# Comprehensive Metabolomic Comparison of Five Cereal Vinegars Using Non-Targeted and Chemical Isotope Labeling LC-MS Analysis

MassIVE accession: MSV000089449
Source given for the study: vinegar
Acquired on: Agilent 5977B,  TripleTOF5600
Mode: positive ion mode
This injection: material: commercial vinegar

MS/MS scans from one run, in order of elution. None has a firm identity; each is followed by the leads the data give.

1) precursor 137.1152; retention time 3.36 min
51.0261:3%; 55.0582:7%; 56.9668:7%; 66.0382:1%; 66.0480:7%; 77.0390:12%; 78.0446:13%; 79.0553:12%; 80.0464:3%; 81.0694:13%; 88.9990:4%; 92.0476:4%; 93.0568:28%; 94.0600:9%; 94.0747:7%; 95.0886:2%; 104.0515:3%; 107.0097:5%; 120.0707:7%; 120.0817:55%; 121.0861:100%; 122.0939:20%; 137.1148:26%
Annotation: No annotation.

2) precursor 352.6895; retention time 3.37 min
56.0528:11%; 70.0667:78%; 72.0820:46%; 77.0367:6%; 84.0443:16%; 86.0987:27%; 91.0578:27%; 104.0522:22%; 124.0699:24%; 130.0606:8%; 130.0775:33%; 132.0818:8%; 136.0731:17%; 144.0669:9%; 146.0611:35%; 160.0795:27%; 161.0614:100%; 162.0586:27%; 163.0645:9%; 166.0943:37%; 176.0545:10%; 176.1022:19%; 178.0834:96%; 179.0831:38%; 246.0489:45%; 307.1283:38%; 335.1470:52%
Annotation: Low-mass fragments fit 132.0818 C9H10N+, 84.0443 C4H6NO+, 72.0820 C4H10N+. Commonly read as 84.0443 (glutamate or glutamine fragment), though other structures fit.

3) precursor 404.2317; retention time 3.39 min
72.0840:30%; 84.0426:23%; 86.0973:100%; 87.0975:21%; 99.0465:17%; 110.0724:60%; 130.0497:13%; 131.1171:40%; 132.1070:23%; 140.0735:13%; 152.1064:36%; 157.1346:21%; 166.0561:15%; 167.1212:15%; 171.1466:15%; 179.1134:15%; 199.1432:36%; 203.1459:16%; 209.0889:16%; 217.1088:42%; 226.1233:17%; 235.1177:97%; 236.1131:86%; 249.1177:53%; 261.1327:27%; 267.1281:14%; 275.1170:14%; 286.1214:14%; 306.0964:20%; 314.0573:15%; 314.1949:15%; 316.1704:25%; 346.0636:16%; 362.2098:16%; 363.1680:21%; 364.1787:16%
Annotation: Low-mass fragments fit 157.1346 C8H17N2O+, 130.0497 C5H8NO3+, 86.0973 C5H12N+. Commonly read as 86.0973 (leucine or isoleucine immonium), though other structures fit.

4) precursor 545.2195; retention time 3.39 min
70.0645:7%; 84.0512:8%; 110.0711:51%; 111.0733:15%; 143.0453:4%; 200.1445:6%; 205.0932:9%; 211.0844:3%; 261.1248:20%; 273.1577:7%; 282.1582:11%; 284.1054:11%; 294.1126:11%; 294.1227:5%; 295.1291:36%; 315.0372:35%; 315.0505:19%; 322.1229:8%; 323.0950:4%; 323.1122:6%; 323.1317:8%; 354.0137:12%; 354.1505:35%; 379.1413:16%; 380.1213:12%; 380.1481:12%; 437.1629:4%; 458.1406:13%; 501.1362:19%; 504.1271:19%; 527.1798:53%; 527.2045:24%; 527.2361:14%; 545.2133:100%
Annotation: Tentative composition C24H30N7O8+. What was isolated is the M+1 isotope of that ion. Confidence 0.80.

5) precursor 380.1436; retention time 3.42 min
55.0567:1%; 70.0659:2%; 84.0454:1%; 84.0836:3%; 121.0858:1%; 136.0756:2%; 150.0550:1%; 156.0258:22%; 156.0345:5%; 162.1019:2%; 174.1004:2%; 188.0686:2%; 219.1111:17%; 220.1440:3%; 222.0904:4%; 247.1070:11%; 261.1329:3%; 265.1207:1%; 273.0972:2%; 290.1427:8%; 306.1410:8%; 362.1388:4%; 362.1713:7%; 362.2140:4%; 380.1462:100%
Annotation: Likely formula C15H23N3O7 ([M+Na]+, ion C15H23N3NaO7+). Another ion of the same compound would help confirm this. Confidence 0.86.
Peaks: 70.0659: C4H8N+; 136.0756: C8H10NO+; 174.1004: C8H13N3Na+; 188.0686: C9H11NNaO2+; 219.1111: C10H16N2NaO2+; 273.0972: C12H17O7+; 306.1410: C13H21N3NaO4+ (C2H2O3 lost); 380.1462: C15H23N3NaO7+ (precursor)

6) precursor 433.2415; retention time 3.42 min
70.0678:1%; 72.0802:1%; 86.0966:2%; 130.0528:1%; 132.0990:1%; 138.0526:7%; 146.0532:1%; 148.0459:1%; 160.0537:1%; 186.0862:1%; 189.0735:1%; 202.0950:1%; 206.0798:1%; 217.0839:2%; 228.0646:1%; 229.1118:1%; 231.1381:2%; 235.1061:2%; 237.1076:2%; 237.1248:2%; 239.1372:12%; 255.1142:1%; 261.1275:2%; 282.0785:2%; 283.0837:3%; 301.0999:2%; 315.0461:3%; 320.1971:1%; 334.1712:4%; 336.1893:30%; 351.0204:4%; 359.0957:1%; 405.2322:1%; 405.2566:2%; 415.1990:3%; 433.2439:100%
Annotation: Tentative composition C20H34N4NaO5+. Confidence 0.58.
Peaks: 86.0966: C5H12N+; 138.0526: C5H9NNaO2+; 217.0839: C11H14NaO3+; 231.1381: C15H19O2+; 235.1061: C10H16N2NaO3+; 239.1372: C10H20N2NaO3+; 336.1893: C15H27N3NaO4+ (C5H7NO lost); 433.2439: C20H34N4NaO5+ (precursor)
Chance of each structure for C20H34N4O5 [M+Na]+: CC(C)C(N)C(=O)NC(C(=O)N1CCCC1C(=O)N1CCCC1C(=O)O)C(C)C 0.13; Pro-Val-Val-Pro, CC(C)C(NC(=O)C1CCCN1)C(=O)NC(C(=O)N1CCCC1C(=O)O)C(C)C 0.09; other 0.78

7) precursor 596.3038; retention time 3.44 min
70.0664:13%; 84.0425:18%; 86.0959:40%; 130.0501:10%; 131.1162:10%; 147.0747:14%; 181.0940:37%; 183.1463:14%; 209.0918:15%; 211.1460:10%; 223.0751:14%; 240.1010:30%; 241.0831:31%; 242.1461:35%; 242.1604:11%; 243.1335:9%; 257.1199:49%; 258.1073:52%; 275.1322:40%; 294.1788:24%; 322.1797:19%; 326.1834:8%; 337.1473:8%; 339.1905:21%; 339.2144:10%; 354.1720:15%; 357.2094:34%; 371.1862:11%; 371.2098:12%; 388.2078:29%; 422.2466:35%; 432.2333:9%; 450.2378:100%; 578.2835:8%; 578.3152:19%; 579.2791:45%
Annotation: Neutral losses: NH3 to 579.2791. Low-mass fragments fit 130.0501 C5H8NO3+, 86.0959 C5H12N+, 70.0664 C4H8N+. Commonly read as 86.0959 (leucine or isoleucine immonium), though other structures fit.

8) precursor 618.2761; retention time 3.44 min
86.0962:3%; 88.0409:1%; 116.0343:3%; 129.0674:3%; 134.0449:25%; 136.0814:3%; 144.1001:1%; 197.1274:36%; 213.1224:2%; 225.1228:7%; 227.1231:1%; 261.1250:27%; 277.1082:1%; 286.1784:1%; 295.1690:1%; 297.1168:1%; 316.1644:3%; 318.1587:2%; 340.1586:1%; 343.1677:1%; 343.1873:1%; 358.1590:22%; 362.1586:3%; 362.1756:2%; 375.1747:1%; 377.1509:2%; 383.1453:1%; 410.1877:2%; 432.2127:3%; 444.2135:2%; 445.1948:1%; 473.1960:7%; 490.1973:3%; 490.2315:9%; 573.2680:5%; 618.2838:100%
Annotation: Low-mass fragments fit 116.0343 C4H6NO3+, 86.0962 C5H12N+.
